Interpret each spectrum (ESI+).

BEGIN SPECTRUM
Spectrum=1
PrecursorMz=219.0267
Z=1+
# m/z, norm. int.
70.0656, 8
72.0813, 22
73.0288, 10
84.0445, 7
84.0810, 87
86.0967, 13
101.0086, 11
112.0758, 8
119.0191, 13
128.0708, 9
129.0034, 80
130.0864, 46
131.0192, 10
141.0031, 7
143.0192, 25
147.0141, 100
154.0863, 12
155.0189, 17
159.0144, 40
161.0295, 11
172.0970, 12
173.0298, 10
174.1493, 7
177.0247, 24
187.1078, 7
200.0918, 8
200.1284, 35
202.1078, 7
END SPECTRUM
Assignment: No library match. No confident formula. Small ions: 84.0445 C4H6NO+, 73.0288 C3H5O2+, 70.0656 C4H8N+. Observed at 0.3 min.

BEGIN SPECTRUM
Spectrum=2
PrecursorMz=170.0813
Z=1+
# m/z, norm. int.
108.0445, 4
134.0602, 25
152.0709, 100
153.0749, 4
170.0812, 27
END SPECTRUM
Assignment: [M+H]+ of C8H11NO3, probably pyridoxine, Cc1ncc(CO)c(CO)c1O. Likely class: Pyridines and derivatives. (p = 0.80). Observed at 0.3 min.
Candidates for C8H11NO3 [M+H]+, with the chance of each: 80% pyridoxine, Cc1ncc(CO)c(CO)c1O; 20% not listed
Peak formulas, by exact mass: 108.0445 = C6H6NO+ (C2H6O2 lost); 134.0602 = C8H8NO+ (2 H2O lost); 152.0709 = C8H10NO2+ (H2O lost); 170.0812 = precursor

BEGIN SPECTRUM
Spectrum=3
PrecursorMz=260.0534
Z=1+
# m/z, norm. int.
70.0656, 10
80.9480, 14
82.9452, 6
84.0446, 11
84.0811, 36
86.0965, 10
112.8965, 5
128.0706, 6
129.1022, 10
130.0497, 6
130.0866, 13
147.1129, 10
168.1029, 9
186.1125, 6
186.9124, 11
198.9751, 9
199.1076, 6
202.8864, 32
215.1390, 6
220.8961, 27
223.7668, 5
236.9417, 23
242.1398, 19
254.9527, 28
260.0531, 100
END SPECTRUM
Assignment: Ion formula probably C8H15KNO6+. Another ion of the same compound would help confirm this. Observed at 0.3 min.

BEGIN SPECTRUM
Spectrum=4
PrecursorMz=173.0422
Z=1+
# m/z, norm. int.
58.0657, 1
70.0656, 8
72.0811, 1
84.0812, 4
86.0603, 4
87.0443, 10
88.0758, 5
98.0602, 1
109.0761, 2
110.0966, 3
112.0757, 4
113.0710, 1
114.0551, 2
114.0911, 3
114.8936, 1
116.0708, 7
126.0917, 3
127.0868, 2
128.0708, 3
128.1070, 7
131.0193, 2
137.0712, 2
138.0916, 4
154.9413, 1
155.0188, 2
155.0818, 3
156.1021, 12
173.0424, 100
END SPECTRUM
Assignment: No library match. No confident formula. Small ions: 87.0443 C4H7O2+. Observed at 0.3 min.

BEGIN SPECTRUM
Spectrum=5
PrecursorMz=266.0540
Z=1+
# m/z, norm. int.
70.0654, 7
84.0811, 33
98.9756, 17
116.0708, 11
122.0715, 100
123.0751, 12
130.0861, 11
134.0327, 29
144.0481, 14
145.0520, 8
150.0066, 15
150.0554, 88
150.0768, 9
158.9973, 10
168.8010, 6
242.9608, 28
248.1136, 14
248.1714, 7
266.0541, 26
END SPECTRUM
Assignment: Ion formula probably C9H13KN3O4+. (p = 0.76). Observed at 0.3 min.
Candidates for C9H13N3O4 [M+K]+, with the chance of each: 27% Deoxycytidine, N=c1ccn(C2CC(O)C(CO)O2)c(O)n1; 73% not listed
Peak formulas, by exact mass: 70.0654 = C4H8N+; 84.0811 = C5H10N+; 116.0708 = C5H10NO2+; 122.0715 = C6H8N3+; 130.0861 = C6H12NO2+; 150.0066 = C4H5KN3O+; 150.0554 = C8H8NO2+; 150.0768 = C5H12NO4+; 266.0541 = precursor

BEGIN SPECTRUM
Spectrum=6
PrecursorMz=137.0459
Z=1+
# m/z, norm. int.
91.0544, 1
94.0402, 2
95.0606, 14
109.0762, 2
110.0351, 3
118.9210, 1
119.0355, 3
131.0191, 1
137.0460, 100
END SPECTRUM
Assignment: C5H5N4O+; most likely C5H4N4O as [M+H]+. No structure assigned. Observed at 0.3 min.

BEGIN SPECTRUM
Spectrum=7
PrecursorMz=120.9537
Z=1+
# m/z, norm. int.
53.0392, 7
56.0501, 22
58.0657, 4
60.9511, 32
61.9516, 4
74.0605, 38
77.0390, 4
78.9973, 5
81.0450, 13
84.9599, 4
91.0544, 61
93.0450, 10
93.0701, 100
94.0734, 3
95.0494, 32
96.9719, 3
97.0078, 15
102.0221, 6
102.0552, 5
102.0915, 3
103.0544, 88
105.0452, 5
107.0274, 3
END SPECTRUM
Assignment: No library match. No confident formula. Observed at 0.3 min.

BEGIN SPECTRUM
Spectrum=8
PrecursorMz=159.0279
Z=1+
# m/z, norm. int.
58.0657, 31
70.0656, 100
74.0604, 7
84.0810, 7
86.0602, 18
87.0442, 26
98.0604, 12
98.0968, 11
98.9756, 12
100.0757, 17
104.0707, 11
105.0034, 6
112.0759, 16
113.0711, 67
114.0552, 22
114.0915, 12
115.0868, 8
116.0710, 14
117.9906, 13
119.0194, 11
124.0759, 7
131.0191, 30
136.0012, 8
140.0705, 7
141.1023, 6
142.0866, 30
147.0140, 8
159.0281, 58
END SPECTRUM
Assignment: Composition C5H4N4NaO+; not identified further. Another ion of the same compound would help confirm this. Some main peaks are unassigned, so the spectrum may be mixed. Observed at 0.3 min.

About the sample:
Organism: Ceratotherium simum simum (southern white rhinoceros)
MS platform: Q Exactive
Preparation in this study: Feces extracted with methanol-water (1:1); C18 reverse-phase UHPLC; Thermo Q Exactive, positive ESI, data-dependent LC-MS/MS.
Latitude and longitude as deposited: 32.88 N, 117.23 W
Extract: methanol-water (1:1)
Material: feces
Setting: zoo
Method: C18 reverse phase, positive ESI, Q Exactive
Sex: female
Health: healthy
Project: SD Zoo - Rhino fecal samples 2019
